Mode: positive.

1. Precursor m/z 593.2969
146.0570 546
180.1026 100 C10H14NO2+
182.1549 231 C11H20NO+
203.0794 985 C11H11N2O2+
210.1482 363 C12H20NO2+
236.1048 118 C16H14NO+
239.1028 162 C11H15N2O4+
282.1118 352 C17H16NO3+
293.1245 108
321.1267 114 C24H17O+
327.1309 138
329.2176 136
339.1326 158 C19H19N2O4+
340.1381 100 C16H22NO7+
355.1992 151
384.1556 557
385.1583 132
593.2977 999 precursor
Assignment: Best ion formula, uncertain: C32H41N4O7+. (p = 0.87). Retention 3.9 min.

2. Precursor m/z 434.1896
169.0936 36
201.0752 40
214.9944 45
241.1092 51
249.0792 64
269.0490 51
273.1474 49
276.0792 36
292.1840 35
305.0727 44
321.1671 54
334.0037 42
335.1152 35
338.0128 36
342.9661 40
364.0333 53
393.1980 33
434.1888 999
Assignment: Likely Brexpiprazole, O=c1ccc2ccc(OCCCCN3CCN(c4cccc5sccc45)CC3)cc2[nH]1 (C25H27N3O2S, [M+H]+). Retention 0.5 min.

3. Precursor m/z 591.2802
146.0582 991
180.1360 317
203.0818 810 C11H11N2O2+
204.0849 173
208.1332 654 C12H18NO2+
236.0991 146
239.1046 264 C16H15O2+
265.0820 169
282.1140 372
327.1405 211
327.2042 315
339.1328 325
353.1064 171 C14H17N4O7+
353.1941 165
356.1615 132
384.1566 999
385.1580 134
591.2779 985 precursor
Assignment: Best ion formula, uncertain: C32H39N4O7+. (p = 0.54). Retention 3.7 min.

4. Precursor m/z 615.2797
180.1002 45
203.0650 40
240.1239 42 C12H18NO4+
307.2009 38
314.0808 40 C20H12NO3+
351.1554 60
364.0253 44
365.1445 68
366.1382 52
395.2288 38
452.2048 80
506.2466 44
612.2666 44
613.2944 106
613.3318 67
613.3788 59
613.7678 67
615.2781 999 precursor
Assignment: Best ion formula, uncertain: C32H40N4NaO7+. Another ion of the same compound would help confirm this. (p = 0.85). Retention 3.9 min.

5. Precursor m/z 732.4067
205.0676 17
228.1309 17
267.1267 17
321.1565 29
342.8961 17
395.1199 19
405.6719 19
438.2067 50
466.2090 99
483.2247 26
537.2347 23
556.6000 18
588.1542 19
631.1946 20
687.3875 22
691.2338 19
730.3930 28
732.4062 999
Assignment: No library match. No formula scored well. Mass differences fit CH3NO to 687.3875. Retention 3.7 min.

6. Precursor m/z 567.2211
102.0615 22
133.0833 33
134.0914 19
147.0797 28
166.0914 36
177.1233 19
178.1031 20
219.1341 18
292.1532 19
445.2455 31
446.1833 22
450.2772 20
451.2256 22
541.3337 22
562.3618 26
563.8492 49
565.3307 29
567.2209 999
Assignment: Best ion formula, uncertain: C29H36NaO10+. A better scan would help confirm this. Retention 4.7 min.

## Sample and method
Sample origin: Homo sapiens
Acquired on: maXis
Clinical group: healthy
Material: feces
Project: DrugMetabolism
Tags: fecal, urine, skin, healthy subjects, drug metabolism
